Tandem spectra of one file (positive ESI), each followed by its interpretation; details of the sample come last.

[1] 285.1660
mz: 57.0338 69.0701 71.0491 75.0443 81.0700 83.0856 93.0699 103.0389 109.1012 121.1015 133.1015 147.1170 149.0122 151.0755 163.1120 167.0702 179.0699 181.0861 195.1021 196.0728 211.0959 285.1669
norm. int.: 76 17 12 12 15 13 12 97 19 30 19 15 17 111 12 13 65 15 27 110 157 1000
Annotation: By mass alone: 147.1170 C11H15+, 133.1015 C10H13+, 121.1015 C9H13+, 109.1012 C8H13+, 103.0389 C4H7O3+, 93.0699 C7H9+, 83.0856 C6H11+, 81.0700 C6H9+, 75.0443 C3H7O2+, 71.0491 C4H7O+, 69.0701 C5H9+, 57.0338 C3H5O+. tR 246 s.

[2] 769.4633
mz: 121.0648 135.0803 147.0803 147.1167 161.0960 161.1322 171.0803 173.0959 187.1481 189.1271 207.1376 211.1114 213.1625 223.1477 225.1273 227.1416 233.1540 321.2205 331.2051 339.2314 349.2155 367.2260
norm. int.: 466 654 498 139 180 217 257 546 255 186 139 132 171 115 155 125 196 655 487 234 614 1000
assignment: [C8H9O+] [C9H11O+] [C10H11O+] [C11H15+] [C11H13O+] [C12H17+] [C12H11O+] [C12H13O+] [C14H19+] [C13H17O+] [C13H19O2+] [C15H15O+] - [C17H19+] [C16H17O+] - [C15H21O2+] [C23H29O+] [C24H27O+] [C23H31O2+] [C24H29O2+] [C24H31O3+]
Annotation: Best ion formula, uncertain: C48H65O8+. This ion alone may not settle the call. Estimated probability 0.86. tR 332 s.

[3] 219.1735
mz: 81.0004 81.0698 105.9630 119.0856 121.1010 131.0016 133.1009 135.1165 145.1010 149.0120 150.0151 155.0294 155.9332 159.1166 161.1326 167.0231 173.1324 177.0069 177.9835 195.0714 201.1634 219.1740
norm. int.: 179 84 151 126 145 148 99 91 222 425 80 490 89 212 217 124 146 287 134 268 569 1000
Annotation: The ion is C15H23O+. tR 312 s.

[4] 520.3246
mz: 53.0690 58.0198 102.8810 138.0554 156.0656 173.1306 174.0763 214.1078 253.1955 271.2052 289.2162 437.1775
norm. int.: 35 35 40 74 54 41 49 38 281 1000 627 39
assignment: - - - [C7H8NO2+] [C7H10NO3+] - [C7H12NO4+] - [C19H25+] [C19H27O+] [C19H29O2+] -
Annotation: Best ion formula, uncertain: C29H46NO7+. Estimated probability 0.58. tR 274 s.

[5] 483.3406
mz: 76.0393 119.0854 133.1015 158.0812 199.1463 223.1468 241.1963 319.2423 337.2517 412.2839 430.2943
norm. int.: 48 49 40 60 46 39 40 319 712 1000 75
assignment: [C2H6NO2+] [C9H11+] [C10H13+] [C7H12NO3+] - - - [C24H31+] [C24H33O+] [C26H38NO3+] [C26H40NO4+]
Annotation: Tentatively glycocholic acid, CC(CCC(=O)NCC(=O)O)C1CCC2C3C(O)CC4CC(O)CCC4(C)C3CC(O)C12C (C26H43NO6, [M+NH4]+). Class: Steroids and steroid derivatives. Estimated probability 0.68. tR 302 s.
Candidates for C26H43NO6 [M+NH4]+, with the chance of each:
glycocholic acid, CC(CCC(=O)NCC(=O)O)C1CCC2C3C(O)CC4CC(O)CCC4(C)C3CC(O)C12C, p=68%
glycohyocholic acid, CC(CCC(=O)NCC(=O)O)C1CCC2C3C(O)C(O)C4CC(O)CCC4(C)C3CCC12C, p=5%
not listed, p=27%

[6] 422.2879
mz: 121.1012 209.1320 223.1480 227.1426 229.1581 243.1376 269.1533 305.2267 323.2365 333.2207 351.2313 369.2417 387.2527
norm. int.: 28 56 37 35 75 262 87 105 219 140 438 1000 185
assignment: - [C16H17+] - - [C16H21O+] - - [C23H29+] [C23H31O+] [C24H29O+] [C24H31O2+] [C24H33O3+] [C24H35O4+]
Annotation: [M+NH4]+ of C24H36O5; a weak lead is 3a-7,12-diketo-cholanic-acid, CC(CCC(=O)O)C1CCC2C3C(=O)CC4CC(O)CCC4(C)C3CC(=O)C12C or something close to it. Class: Steroids and steroid derivatives. Estimated probability 0.69. tR 319 s.
Candidates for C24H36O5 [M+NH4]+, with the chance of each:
3a-7,12-diketo-cholanic-acid, CC(CCC(=O)O)C1CCC2C3C(=O)CC4CC(O)CCC4(C)C3CC(=O)C12C, p=46%
not listed, p=54%

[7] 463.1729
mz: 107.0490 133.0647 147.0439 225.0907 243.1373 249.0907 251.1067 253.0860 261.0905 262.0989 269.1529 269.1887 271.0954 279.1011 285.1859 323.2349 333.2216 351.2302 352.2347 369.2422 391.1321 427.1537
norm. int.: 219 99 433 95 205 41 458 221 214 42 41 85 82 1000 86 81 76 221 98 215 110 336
assignment: [C7H7O+] [C9H9O+] [C9H7O2+] [C15H13O2+] [C16H19O2+] [C17H13O2+] [C17H15O2+] [C16H13O3+] [C18H13O2+] - [C18H21O2+] - [C16H15O4+] [C18H15O3+] - - - - - - [C27H19O3+] [C27H23O5+]
Annotation: Best ion formula, uncertain: C27H27O7+. A better scan would help confirm this. Estimated probability 0.83. tR 281 s.

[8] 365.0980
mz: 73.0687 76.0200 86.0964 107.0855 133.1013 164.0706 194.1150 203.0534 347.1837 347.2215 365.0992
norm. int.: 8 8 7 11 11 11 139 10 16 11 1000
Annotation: Best ion formula, uncertain: C19H18NaO6+. tR 246 s.

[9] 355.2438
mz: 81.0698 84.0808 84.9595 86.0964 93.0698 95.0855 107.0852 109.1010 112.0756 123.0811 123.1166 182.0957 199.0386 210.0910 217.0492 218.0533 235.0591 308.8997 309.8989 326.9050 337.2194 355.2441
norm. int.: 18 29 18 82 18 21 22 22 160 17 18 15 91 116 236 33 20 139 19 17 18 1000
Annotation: By mass alone: 123.1166 C9H15+, 112.0756 C6H10NO+, 109.1010 C8H13+, 107.0852 C8H11+, 95.0855 C7H11+, 93.0698 C7H9+, 86.0964 C5H12N+, 84.0808 C5H10N+, 81.0698 C6H9+. Often a marker: 86.0964 (leucine or isoleucine immonium); isomers are possible. tR 291 s.

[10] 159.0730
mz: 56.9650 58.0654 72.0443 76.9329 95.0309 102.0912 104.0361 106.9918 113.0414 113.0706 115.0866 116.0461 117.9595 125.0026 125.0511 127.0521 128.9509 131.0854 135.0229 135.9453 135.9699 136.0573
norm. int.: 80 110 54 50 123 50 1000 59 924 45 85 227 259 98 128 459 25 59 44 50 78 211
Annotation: By mass alone: 58.0654 C3H8N+. tR 265 s.

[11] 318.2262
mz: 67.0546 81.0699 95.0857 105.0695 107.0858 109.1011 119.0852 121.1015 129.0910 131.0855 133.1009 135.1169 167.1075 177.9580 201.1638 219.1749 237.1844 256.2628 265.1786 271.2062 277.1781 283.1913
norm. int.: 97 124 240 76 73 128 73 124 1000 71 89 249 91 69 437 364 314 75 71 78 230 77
assignment: [C5H7+] [C6H9+] [C7H11+] [C8H9+] [C8H11+] [C8H13+] [C9H11+] [C9H13+] [C7H13O2+] [C10H11+] [C10H13+] [C10H15+] [C10H15O2+] - [C15H21+] [C15H23O+] [C15H25O2+] - [C16H25O3+] - - [C16H27O4+]
Annotation: Best ion formula, uncertain: C16H32NO5+. Estimated probability 0.82. tR 312 s.

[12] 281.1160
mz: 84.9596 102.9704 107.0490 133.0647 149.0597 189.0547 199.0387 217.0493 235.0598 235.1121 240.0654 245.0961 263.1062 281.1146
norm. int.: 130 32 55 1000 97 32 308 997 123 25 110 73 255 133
assignment: - - [C7H7O+] [C9H9O+] [C9H9O2+] - [C12H7O3+] - - - - [C18H13O+] [C18H15O2+] [precursor]
Annotation: Tentatively Enterolactone, O=C1OCC(Cc2cccc(O)c2)C1Cc1cccc(O)c1 (C18H18O4, [M+H-H2O]+). This ion alone may not settle the call. Estimated probability 0.53. tR 293 s.

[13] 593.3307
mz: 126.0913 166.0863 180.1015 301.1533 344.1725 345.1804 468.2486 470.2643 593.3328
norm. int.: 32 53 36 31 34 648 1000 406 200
assignment: - [C9H12NO2+] - - - [C19H25N2O4+] [C26H34N3O5+] [C26H36N3O5+] [precursor]
Annotation: Tentatively Urobilinogen, CCC1=C(C)C(Cc2[nH]c(Cc3[nH]c(CC4NC(=O)C(C)=C4CC)c(C)c3CCC(=O)O)c(CCC(=O)O)c2C)NC1=O (C33H44N4O6, [M+H]+). Estimated probability 0.57. tR 244 s.
Candidates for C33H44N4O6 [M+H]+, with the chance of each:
Urobilinogen, CCC1=C(C)C(Cc2[nH]c(Cc3[nH]c(CC4NC(=O)C(C)=C4CC)c(C)c3CCC(=O)O)c(CCC(=O)O)c2C)NC1=O, p=57%
CCC=C(C)C(Cc1[nH]c(C=C2N=C(CC3NC(=O)C(C)=C3CC)C(C)=C2CCC(=O)O)c(CCC(=O)O)c1C)NC=O, p=4%
CCC1=C(C)C(Cc2[nH]c(Cc3[nH]c(CC4NC(=O)C(CC)=C4C)c(C)c3CCC(=O)O)c(CCC(=O)O)c2C)NC1=O, p=4%
not listed, p=35%

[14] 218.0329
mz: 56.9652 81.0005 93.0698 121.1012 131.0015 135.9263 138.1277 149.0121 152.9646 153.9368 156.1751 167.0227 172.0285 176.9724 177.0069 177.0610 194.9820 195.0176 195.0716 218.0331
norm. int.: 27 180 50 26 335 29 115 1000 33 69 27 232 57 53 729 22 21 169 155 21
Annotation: Likely metal adduct ion. Estimated probability 0.84. tR 259 s.

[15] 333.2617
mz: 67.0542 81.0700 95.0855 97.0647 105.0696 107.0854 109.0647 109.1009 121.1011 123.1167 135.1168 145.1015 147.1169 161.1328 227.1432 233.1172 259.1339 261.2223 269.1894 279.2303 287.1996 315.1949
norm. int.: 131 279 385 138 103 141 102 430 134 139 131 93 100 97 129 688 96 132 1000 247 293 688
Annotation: Best ion formula, uncertain: C18H37O5+. tR 292 s.

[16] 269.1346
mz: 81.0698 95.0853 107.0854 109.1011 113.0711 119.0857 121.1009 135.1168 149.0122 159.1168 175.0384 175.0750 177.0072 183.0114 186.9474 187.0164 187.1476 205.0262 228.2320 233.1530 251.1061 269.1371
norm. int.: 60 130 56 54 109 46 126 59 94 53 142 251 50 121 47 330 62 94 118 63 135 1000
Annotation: Best ion formula, uncertain: C12H22NaO5+. The call may need more than this one scan. tR 279 s.

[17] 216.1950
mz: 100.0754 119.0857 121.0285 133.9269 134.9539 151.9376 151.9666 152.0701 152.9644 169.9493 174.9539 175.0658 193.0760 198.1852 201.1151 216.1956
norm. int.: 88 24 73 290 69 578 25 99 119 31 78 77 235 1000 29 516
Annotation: C12H26NO2+; most likely C12H25NO2 as [M+H]+. No structure assigned. tR 244 s.

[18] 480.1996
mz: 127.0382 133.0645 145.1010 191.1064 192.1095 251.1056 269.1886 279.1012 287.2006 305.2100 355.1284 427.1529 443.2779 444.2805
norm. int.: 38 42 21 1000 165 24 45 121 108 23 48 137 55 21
assignment: - [C9H9O+] - [C12H15O2+] - - - [C18H15O3+] - - - [C27H23O5+] - -
Annotation: C27H30NO7+; most likely C27H26O7 as [M+NH4]+. No structure assigned. A better scan would help confirm this. Estimated probability 0.91. tR 282 s.

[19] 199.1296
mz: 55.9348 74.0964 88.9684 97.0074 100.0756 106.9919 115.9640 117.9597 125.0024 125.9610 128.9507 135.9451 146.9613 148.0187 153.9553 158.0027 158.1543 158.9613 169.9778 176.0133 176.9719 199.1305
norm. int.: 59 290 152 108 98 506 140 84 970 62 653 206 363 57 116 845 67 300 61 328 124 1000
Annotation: No annotation. tR 266 s.

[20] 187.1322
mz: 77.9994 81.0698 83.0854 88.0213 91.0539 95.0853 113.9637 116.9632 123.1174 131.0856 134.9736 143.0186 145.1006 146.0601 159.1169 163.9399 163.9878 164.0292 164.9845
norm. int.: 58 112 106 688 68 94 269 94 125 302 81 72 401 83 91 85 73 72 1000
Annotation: The ion is C10H19O3+. This ion alone may not settle the call. tR 255 s.

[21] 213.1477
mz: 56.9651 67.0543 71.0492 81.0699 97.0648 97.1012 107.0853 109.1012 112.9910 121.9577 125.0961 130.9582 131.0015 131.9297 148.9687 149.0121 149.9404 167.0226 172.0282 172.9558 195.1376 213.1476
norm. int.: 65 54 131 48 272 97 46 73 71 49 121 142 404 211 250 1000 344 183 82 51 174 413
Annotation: The ion is C12H21O3+. A better scan would help confirm this. Much of the strong signal is not assigned to this ion. tR 243 s.

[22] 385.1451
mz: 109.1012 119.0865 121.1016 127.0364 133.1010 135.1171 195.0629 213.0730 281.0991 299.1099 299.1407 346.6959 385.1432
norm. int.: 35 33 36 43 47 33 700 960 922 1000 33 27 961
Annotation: Tentative formulas, best first: C16H26NaO9+ (90% of fragment height). Top candidate: [M+Na]+ of C16H26O9. If C16H26NaO9+: fragments: 299.1099 C12H20NaO7+, 281.0991 C12H18NaO6+, 213.0730 C8H14NaO5+, 195.0629 C8H12NaO4+, 133.1010 C10H13+, 127.0364 C4H8NaO3+. tR 264 s.

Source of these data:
Study organism: Mammalia
Mass spectrometer: Q Exactive
Preparation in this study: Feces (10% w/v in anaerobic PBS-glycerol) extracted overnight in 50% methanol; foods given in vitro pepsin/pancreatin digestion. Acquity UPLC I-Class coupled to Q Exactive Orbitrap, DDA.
Method: LC-MS/MS, Q Exactive, DDA
Project: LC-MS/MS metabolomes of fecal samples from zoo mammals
Keywords: Feces
